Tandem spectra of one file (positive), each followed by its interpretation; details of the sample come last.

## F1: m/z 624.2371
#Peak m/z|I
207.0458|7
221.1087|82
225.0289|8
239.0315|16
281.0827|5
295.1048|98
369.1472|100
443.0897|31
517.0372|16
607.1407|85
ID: Likely siloxane background ion. A better scan would help confirm this. (p = 0.93). RT = 3701 s

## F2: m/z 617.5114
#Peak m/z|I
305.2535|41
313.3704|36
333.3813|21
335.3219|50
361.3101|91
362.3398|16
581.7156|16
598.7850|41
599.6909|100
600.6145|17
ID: Best ion formula, uncertain: C37H70NaO5+. A better scan would help confirm this. RT = 3688 s

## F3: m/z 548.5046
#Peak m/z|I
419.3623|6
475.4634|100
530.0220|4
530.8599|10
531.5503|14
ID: Best ion formula, uncertain: C35H66NO3+. A better scan would help confirm this. Much of the strong signal is not assigned to this ion. RT = 3735 s

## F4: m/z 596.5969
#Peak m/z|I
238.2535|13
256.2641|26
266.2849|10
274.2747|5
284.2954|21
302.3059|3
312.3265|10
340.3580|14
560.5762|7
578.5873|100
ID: Likely the lipid Cer 38:0;O2 (C38H77NO3, [M+H]+). (p = 0.82). RT = 3756 s.
Fragment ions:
  m/z 238.2535 C16H32N+
  m/z 256.2641 C16H34NO+
  m/z 266.2849 C18H36N+
  m/z 274.2747 C16H36NO2+
  m/z 284.2954 C18H38NO+
  m/z 312.3265 C20H42NO+
  m/z 340.3580 C22H46NO+
  m/z 560.5762 C38H74NO+ (2 H2O lost)
  m/z 578.5873 C38H76NO2+ (H2O lost)

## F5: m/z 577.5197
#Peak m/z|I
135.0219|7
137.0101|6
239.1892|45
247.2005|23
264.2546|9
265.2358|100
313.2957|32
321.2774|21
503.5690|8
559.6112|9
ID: Best ion formula, uncertain: C37H69O4+. A better scan would help confirm this. Much of the strong signal is not assigned to this ion. RT = 3676 s

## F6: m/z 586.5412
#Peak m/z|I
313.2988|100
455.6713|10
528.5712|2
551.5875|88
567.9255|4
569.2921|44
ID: Best ion formula, uncertain: C35H72NO5+. A better scan would help confirm this. Much of the strong signal is not assigned to this ion. RT = 3657 s

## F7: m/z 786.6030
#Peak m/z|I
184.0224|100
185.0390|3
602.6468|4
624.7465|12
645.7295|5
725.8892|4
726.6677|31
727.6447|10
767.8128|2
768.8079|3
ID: Best ion formula, uncertain: C44H85NO8P+. A better scan would help confirm this. RT = 3722 s

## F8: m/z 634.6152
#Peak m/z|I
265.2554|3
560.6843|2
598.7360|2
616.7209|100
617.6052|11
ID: Ion formula C41H80NO3+; adduct and structure open. A better scan would help confirm this. Much of the strong signal is not assigned to this ion. RT = 3773 s

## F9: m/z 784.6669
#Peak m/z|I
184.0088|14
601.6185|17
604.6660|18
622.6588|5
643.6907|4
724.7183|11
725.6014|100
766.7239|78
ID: Ion formula C46H90NO8+; adduct and structure open. A better scan would help confirm this. Much of the strong signal is not assigned to this ion. RT = 3679 s

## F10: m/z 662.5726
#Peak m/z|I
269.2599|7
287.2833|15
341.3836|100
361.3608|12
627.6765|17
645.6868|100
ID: Best ion formula, uncertain: C41H76NO5+. A better scan would help confirm this. Much of the strong signal is not assigned to this ion. RT = 3699 s

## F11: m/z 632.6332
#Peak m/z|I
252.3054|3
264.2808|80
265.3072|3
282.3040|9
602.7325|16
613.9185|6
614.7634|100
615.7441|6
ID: Ion formula C42H82NO2+; adduct and structure open. A better scan would help confirm this. RT = 3754 s

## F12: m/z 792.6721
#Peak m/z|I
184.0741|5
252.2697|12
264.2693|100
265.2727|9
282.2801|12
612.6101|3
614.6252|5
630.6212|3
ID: Likely the lipid HexCer 42:2;O2 (C48H91NO8, [M+H-H2O]+). (p = 0.81). RT = 3678 s.
Fragment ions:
  m/z 252.2697 C17H34N+
  m/z 264.2693 C18H34N+
  m/z 282.2801 C18H36NO+
  m/z 614.6252 C42H80NO+

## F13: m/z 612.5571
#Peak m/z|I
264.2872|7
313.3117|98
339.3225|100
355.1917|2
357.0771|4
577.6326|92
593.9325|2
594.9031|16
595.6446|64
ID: Best ion formula, uncertain: C37H74NO5+. RT = 3670 s

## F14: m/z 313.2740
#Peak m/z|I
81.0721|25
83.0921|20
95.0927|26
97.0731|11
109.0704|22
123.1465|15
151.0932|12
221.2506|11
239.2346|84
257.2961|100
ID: Best ion formula, uncertain: C19H37O3+. A better scan would help confirm this. Much of the strong signal is not assigned to this ion. RT = 3661 s

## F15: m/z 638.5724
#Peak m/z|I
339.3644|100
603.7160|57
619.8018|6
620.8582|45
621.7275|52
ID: Ion formula C39H76NO5+; adduct and structure open. A better scan would help confirm this. Much of the strong signal is not assigned to this ion. RT = 3693 s

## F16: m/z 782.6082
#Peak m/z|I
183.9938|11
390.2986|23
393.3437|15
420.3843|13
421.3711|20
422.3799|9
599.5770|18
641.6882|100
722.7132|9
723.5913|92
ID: Best ion formula, uncertain: C45H85NO7P+. RT = 3725 s

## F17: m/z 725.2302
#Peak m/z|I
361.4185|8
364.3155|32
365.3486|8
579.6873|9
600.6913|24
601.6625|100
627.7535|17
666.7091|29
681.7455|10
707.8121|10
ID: Best ion formula, uncertain: C33H41O18+. Much of the strong signal is not assigned to this ion. RT = 3676 s

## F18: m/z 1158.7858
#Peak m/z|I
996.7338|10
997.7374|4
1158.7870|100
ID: Tentatively CCCCCCCCCCCCCC=CC(O)C(COC1OC(CO)C(O)C(OC2OC(CO)C(O)C(O)C2O)C1OC1OC(CO)C(O)C(O)C1O)NC(=O)CCCCCCCCCCCCCCCCCCCCCCC or a related isomer (C60H113NO18, [M+Na]+). (p = 0.52). RT = 3699 s.
Fragment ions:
  m/z 996.7338 C54H103NNaO13+
  m/z 1158.7870 precursor
Chance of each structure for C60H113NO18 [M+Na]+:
  CCCCCCCCCCCCCC=CC(O)C(COC1OC(CO)C(O)C(OC2OC(CO)C(O)C(O)C2O)C1OC1OC(CO)C(O)C(O)C1O)NC(=O)CCCCCCCCCCCCCCCCCCCCCCC (0.33)
  CCCCCCCCCCCCCC=CC(O)C(COC1OC(COC2OC(CO)C(OC3OC(CO)C(O)C(O)C3O)C(O)C2O)C(O)C(O)C1O)NC(=O)CCCCCCCCCCCCCCCCCCCCCCC (0.09)
  CCCCCCCCCCCCCC=CC(O)C(COC1OC(CO)C(OC2OC(CO)C(OC3OC(CO)C(O)C(O)C3O)C(O)C2O)C(O)C1O)NC(=O)CCCCCCCCCCCCCCCCCCCCCCC (0.07)
  iGb3Cer d18:1/24:0, CCCCCCCCCCCCCC=CC(O)C(COC1OC(CO)C(OC2OC(CO)C(O)C(OC3OC(CO)C(O)C(O)C3O)C2O)C(O)C1O)NC(=O)CCCCCCCCCCCCCCCCCCCCCCC (0.05)
  not listed (0.46)

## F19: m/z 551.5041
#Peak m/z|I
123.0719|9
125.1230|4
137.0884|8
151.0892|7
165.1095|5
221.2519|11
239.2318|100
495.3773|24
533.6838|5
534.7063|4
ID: Ion formula C35H67O4+; adduct and structure open. A better scan would help confirm this. Much of the strong signal is not assigned to this ion. RT = 3658 s

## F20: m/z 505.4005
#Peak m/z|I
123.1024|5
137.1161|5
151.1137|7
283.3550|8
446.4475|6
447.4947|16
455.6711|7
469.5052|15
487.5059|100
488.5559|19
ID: Best ion formula, uncertain: C30H53N2O4+. A better scan would help confirm this. Much of the strong signal is not assigned to this ion. RT = 3748 s

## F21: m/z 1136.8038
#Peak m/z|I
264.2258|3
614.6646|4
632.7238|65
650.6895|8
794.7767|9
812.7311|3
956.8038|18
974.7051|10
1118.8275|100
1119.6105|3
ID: Best ion formula, uncertain: C60H114NO18+. Another ion of the same compound would help confirm this. Much of the strong signal is not assigned to this ion. RT = 3692 s

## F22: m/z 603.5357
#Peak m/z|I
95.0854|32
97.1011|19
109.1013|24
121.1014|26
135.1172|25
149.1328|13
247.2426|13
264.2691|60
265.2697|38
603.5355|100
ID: Best ion formula, uncertain: C39H71O4+. A better scan would help confirm this. (p = 0.77). RT = 3699 s.
Fragment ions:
  m/z 95.0854 C7H11+
  m/z 97.1011 C7H13+
  m/z 109.1013 C8H13+
  m/z 121.1014 C9H13+
  m/z 135.1172 C10H15+
  m/z 149.1328 C11H17+
  m/z 247.2426 C18H31+
  m/z 603.5355 precursor

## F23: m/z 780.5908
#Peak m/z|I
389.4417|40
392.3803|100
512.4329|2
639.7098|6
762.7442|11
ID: Best ion formula, uncertain: C45H83NO7P+. Much of the strong signal is not assigned to this ion. RT = 3662 s

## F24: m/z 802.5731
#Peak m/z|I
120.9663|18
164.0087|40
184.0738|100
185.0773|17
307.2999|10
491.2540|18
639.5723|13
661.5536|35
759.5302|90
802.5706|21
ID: Best ion formula, uncertain: C45H82NNaO7P+. Likely class: Glycerophospholipids. (p = 0.88). RT = 3670 s.
Fragment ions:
  m/z 164.0087 C2H8NNaO4P+
  m/z 307.2999 C21H39O+
  m/z 491.2540 C25H41NaO6P+
  m/z 661.5536 C43H74NaO3+
  m/z 759.5302 C43H77NaO7P+ (C2H5N lost)
  m/z 802.5706 precursor

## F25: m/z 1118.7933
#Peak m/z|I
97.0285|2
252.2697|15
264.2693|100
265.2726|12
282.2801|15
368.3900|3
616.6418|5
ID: Tentatively CCCCCCCCCCCCCC=CC(O)C(COC1OC(CO)C(OC2OC(CO)C(OC3OC(CO)C(O)C(O)C3O)C(O)C2O)C(O)C1O)NC(=O)CCCCCCCCCCCCCCCCCCCCCCC or a related isomer (C60H113NO18, [M+H-H2O]+). (p = 0.53). RT = 3701 s.
Fragment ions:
  m/z 252.2697 C17H34N+
  m/z 264.2693 C18H34N+
  m/z 282.2801 C18H36NO+
  m/z 616.6418 C42H82NO+
Chance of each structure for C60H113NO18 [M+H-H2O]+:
  CCCCCCCCCCCCCC=CC(O)C(COC1OC(CO)C(OC2OC(CO)C(OC3OC(CO)C(O)C(O)C3O)C(O)C2O)C(O)C1O)NC(=O)CCCCCCCCCCCCCCCCCCCCCCC (0.25)
  CCCCCCCCCCCCCC=CC(O)C(COC1OC(CO)C(O)C(OC2OC(CO)C(O)C(O)C2O)C1OC1OC(CO)C(O)C(O)C1O)NC(=O)CCCCCCCCCCCCCCCCCCCCCCC (0.07)
  CCCCCCCCCCCCCC=CC(O)C(COC1OC(COC2OC(CO)C(OC3OC(CO)C(O)C(O)C3O)C(O)C2O)C(O)C(O)C1O)NC(=O)CCCCCCCCCCCCCCCCCCCCCCC (0.06)
  iGb3Cer d18:1/24:0, CCCCCCCCCCCCCC=CC(O)C(COC1OC(CO)C(OC2OC(CO)C(O)C(OC3OC(CO)C(O)C(O)C3O)C2O)C(O)C1O)NC(=O)CCCCCCCCCCCCCCCCCCCCCCC (0.06)
  not listed (0.56)

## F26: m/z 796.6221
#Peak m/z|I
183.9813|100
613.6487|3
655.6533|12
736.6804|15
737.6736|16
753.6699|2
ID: Best ion formula, uncertain: C46H87NO7P+. Much of the strong signal is not assigned to this ion. RT = 3742 s

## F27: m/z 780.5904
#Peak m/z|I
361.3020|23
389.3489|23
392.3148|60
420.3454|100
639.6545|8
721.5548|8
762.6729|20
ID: Best ion formula, uncertain: C45H83NO7P+. A better scan would help confirm this. RT = 3731 s

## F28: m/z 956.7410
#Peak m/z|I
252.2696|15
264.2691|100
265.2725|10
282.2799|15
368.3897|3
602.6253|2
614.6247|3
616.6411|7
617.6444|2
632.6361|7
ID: Tentatively the lipid Hex2Cer 42:1;O2 (C54H103NO13, [M+H-H2O]+). (p = 0.67). RT = 3749 s.
Fragment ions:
  m/z 252.2696 C17H34N+
  m/z 264.2691 C18H34N+
  m/z 282.2799 C18H36NO+
  m/z 616.6411 C42H82NO+
  m/z 632.6361 C42H82NO2+

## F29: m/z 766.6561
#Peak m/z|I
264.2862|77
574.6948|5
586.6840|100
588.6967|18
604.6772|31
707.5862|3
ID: Ion formula C46H88NO7+; adduct and structure open. A better scan would help confirm this. Much of the strong signal is not assigned to this ion. RT = 3681 s

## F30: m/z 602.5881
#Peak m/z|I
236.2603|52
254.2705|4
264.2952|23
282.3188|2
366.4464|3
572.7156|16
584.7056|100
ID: Likely inorganic or metal-containing ion. (p = 0.80). RT = 3711 s

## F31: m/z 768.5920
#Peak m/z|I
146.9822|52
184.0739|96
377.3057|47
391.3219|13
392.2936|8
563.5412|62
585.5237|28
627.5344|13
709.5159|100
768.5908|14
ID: Tentatively the lipid PC 36:2 (C44H84NO8P, [M+H-H2O]+). A better scan would help confirm this. (p = 0.68). RT = 3718 s.
Fragment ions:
  m/z 184.0739 C5H15NO4P+
  m/z 377.3057 C24H41O3+
  m/z 391.3219 C25H43O3+
  m/z 563.5412 C37H71O3+
  m/z 585.5237 C39H69O3+
  m/z 627.5344 C41H71O4+
  m/z 709.5159 C41H74O7P+ (C3H9N lost)
  m/z 768.5908 precursor

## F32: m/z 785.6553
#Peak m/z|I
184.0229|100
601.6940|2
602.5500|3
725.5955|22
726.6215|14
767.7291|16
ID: Best ion formula, uncertain: C45H90N2O6P+. A better scan would help confirm this. RT = 3656 s

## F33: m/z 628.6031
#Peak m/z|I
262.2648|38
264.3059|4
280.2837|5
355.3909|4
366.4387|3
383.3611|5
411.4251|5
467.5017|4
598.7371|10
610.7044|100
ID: Likely inorganic or metal-containing ion. (p = 0.80). RT = 3770 s

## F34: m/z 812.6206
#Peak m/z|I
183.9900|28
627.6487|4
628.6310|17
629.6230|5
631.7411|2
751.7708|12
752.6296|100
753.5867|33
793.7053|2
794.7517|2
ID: Ion C46H87NO8P+, likely [M+H]+ of C46H86NO8P; structure open. Likely class: Glycerophospholipids. A better scan would help confirm this. (p = 0.92). RT = 3779 s.
Fragment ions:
  m/z 629.6230 C43H81O2+

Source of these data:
Source: Homo sapiens
Mass spectrometer: LTQ Orbitrap Velos
This injection: treatment: icMERS-CoV infection; time: 48 h; method: lipidomics LC-MS/MS, positive mode, HSS T3, LTQ Orbitrap Velos; material: primary lung fibroblasts
Study: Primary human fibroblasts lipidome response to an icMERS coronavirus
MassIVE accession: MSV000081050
